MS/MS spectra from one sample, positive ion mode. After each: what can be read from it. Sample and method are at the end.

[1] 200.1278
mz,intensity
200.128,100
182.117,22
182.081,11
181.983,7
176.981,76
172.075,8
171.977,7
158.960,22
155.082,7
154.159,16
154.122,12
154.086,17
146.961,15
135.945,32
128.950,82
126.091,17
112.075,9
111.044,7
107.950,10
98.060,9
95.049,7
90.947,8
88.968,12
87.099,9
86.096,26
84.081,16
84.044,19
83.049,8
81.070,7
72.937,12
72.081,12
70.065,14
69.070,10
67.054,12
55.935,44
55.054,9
The ion is C10H18NO3+. A better scan would help confirm this. RT 104 s.

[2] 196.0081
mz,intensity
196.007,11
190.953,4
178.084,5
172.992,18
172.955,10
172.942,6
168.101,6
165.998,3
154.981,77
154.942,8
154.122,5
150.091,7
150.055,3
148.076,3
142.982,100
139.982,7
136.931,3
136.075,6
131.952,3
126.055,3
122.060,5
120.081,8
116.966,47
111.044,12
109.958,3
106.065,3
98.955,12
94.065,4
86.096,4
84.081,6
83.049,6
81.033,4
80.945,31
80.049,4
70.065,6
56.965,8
Likely metal adduct ion. RT 95 s.

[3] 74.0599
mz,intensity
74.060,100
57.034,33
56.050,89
Tentatively Aminoacetone, CC(=O)CN (C3H7NO, [M+H]+). RT 104 s.
Peak assignments: m/z 74.060 C3H8NO+ precursor | m/z 57.034 C3H5O+ | m/z 56.050 C3H6N+
Chance of each structure for C3H7NO [M+H]+: Aminoacetone, CC(=O)CN 0.52 | other 0.48

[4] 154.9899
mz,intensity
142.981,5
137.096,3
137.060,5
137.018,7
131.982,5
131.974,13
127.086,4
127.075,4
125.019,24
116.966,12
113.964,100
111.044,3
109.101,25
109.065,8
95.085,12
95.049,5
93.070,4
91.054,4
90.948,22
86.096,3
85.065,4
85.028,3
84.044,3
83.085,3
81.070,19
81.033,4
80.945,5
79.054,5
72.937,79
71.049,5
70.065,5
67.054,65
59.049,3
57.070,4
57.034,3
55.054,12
Likely iron adduct ion: FeC4H7N2O+. RT 102 s.

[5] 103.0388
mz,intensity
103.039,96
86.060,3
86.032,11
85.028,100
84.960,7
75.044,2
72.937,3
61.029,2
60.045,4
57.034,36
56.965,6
Tentative composition C4H7O3+. RT 102 s.
Peak assignments: m/z 103.039 C4H7O3+ precursor | m/z 85.028 C4H5O2+ | m/z 57.034 C3H5O+

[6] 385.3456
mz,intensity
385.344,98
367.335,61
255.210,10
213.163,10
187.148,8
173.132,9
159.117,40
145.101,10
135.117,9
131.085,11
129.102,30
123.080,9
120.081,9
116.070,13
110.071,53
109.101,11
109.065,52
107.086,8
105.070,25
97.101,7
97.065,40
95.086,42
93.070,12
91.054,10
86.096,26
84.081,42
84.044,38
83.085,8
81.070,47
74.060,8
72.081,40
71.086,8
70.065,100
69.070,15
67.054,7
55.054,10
Precursor loses H2O to 367.335. By mass alone: 173.132 C13H17+, 159.117 C12H15+, 145.101 C11H13+, 131.085 C10H11+, 129.102 C6H13N2O+, 116.070 C5H10NO2+, 110.071 C5H8N3+, 109.101 C8H13+, 109.065 C7H9O+, 107.086 C8H11+, 105.070 C8H9+, 97.101 C7H13+, 97.065 C6H9O+, 95.086 C7H11+, 93.070 C7H9+, 91.054 C7H7+, 86.096 C5H12N+, 84.081 C5H10N+, 84.044 C4H6NO+, 83.085 C6H11+, 81.070 C6H9+, 74.060 C3H8NO+, 72.081 C4H10N+, 71.086 C5H11+, 70.065 C4H8N+, 69.070 C5H9+, 67.054 C5H7+, 55.054 C4H7+. Possible markers: 110.071 (histidine immonium), 86.096 (leucine or isoleucine immonium), 84.081 (lysine or pipecolate immonium). No formula scored well. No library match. RT 97 s.

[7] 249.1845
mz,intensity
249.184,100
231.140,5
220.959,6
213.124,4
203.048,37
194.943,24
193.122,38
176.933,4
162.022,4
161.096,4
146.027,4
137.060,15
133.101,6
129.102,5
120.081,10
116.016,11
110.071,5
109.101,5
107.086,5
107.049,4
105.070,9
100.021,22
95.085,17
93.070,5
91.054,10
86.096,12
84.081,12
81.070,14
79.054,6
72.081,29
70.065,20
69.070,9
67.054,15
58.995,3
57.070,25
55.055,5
Precursor loses C4H8 to 193.122. By mass alone: 137.060 C8H9O2+, 133.101 C10H13+, 109.101 C8H13+, 107.086 C8H11+, 107.049 C7H7O+, 105.070 C8H9+, 95.085 C7H11+, 93.070 C7H9+, 91.054 C7H7+, 86.096 C5H12N+, 84.081 C5H10N+, 81.070 C6H9+, 79.054 C6H7+, 72.081 C4H10N+, 70.065 C4H8N+, 69.070 C5H9+, 67.054 C5H7+, 57.070 C4H9+, 55.055 C4H7+. Possible markers: 91.054 (benzyl or tropylium), 86.096 (leucine or isoleucine immonium), 84.081 (lysine or pipecolate immonium). No formula scored well. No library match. RT 105 s.

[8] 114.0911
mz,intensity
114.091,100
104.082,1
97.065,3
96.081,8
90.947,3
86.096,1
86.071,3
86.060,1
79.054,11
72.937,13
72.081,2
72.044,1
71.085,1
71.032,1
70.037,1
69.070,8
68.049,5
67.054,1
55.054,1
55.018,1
Tentatively Caprolactam, OC1=NCCCCC1 (C6H11NO, [M+H]+). RT 105 s.
Peak assignments: m/z 114.091 C6H12NO+ precursor | m/z 97.065 C6H9O+ | m/z 96.081 C6H10N+ | m/z 86.096 C5H12N+ | m/z 86.060 C4H8NO+ | m/z 79.054 C6H7+ | m/z 72.081 C4H10N+ | m/z 72.044 C3H6NO+ | m/z 71.085 C5H11+ | m/z 69.070 C5H9+ | m/z 68.049 C4H6N+ | m/z 67.054 C5H7+ | m/z 55.054 C4H7+ | m/z 55.018 C3H3O+
Chance of each structure: Caprolactam, OC1=NCCCCC1 as [M+H]+ 0.53 | Aminocaproic acid, NCCCCCC(=O)O as [M+H-H2O]+ 0.04 | other 0.43

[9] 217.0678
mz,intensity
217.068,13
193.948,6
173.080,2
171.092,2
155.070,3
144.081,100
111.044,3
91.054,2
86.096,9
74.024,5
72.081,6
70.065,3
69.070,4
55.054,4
Tentative composition C7H14NaO6+. The call may need more than this one scan. Some main peaks are unassigned, so the spectrum may be mixed. RT 103 s.

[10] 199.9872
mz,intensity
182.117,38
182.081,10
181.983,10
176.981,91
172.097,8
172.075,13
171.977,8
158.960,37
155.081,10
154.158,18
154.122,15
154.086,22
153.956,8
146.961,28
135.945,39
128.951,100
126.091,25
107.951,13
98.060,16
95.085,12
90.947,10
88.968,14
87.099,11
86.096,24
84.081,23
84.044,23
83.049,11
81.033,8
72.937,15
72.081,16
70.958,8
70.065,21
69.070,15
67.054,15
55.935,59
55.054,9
Likely iron adduct ion: FeC5H8N2O3+. RT 103 s.

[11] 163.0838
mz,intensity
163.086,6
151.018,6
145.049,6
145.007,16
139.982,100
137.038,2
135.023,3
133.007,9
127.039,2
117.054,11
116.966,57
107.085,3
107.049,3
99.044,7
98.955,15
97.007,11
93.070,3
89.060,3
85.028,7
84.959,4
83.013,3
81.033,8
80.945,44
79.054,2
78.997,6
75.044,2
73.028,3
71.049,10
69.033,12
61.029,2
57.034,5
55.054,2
By mass alone: 117.054 C5H9O3+, 81.033 C5H5O+, 71.049 C4H7O+, 69.033 C4H5O+, 57.034 C3H5O+. No formula scored well. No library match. RT 100 s.

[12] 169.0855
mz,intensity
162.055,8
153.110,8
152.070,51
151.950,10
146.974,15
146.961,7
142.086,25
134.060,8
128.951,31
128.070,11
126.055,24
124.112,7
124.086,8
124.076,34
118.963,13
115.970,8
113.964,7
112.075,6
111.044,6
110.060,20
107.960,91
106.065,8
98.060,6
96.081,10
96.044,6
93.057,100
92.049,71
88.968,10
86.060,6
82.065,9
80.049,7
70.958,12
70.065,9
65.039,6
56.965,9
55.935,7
Tentative composition C9H13O3+. The call may need more than this one scan. Some main peaks are unassigned, so the spectrum may be mixed. RT 105 s.

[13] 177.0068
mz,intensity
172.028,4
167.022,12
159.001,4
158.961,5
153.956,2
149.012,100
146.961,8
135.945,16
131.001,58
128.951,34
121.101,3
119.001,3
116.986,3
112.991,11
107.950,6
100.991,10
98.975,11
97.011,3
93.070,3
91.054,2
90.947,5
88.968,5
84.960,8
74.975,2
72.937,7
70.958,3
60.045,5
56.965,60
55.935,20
Likely inorganic or metal-containing ion. RT 102 s.

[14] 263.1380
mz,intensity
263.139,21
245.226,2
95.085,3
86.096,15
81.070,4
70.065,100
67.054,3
[M+H]+ of C14H18N2O3; probably Prolylyphenylalanine, O=C(O)C(Cc1ccccc1)NC(=O)C1CCCN1 or a near isomer. Class: Carboxylic acids and derivatives. RT 103 s.
Peak assignments: m/z 263.139 C14H19N2O3+ precursor | m/z 86.096 C5H12N+ | m/z 70.065 C4H8N+
Chance of each structure for C14H18N2O3 [M+H]+: Prolylyphenylalanine, O=C(O)C(Cc1ccccc1)NC(=O)C1CCCN1 0.78 | other 0.22

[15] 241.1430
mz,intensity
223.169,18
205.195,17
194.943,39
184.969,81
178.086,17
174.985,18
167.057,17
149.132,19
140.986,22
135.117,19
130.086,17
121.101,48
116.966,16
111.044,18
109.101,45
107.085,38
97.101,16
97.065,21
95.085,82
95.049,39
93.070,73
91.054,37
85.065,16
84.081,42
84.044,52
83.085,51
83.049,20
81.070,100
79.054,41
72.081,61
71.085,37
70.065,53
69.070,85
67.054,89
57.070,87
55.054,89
Precursor loses C5H8O4 to 109.101, C6H10O4 to 95.085. By mass alone: 149.132 C11H17+, 135.117 C10H15+, 121.101 C9H13+, 111.044 C6H7O2+, 109.101 C8H13+, 107.085 C8H11+, 97.101 C7H13+, 97.065 C6H9O+, 95.085 C7H11+, 95.049 C6H7O+, 93.070 C7H9+, 91.054 C7H7+, 85.065 C5H9O+, 84.081 C5H10N+, 83.085 C6H11+, 83.049 C5H7O+, 81.070 C6H9+, 79.054 C6H7+, 72.081 C4H10N+, 71.085 C5H11+, 70.065 C4H8N+, 69.070 C5H9+, 67.054 C5H7+, 57.070 C4H9+, 55.054 C4H7+. Possible markers: 91.054 (benzyl or tropylium), 84.081 (lysine or pipecolate immonium), 70.065 (proline immonium). No formula scored well. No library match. RT 100 s.

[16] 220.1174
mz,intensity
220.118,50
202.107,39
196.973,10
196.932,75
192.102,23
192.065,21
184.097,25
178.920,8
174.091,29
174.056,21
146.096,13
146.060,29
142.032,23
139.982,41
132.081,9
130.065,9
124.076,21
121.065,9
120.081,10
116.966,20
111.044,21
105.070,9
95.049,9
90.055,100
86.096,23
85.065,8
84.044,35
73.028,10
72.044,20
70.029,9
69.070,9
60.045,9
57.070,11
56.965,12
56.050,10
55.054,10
Tentatively pantothenic acid, CC(C)(CO)C(O)C(=O)NCCC(=O)O (C9H17NO5, [M+H]+). RT 97 s.

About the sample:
Species: Mus musculus
Acquired on: Q Exactive
Material: stomach tissue
Method: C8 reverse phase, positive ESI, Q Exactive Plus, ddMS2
Health: Chagas disease (infected)
Stomach position: right
Time: 12 days
Study: Mice GIMap Stomach Positive
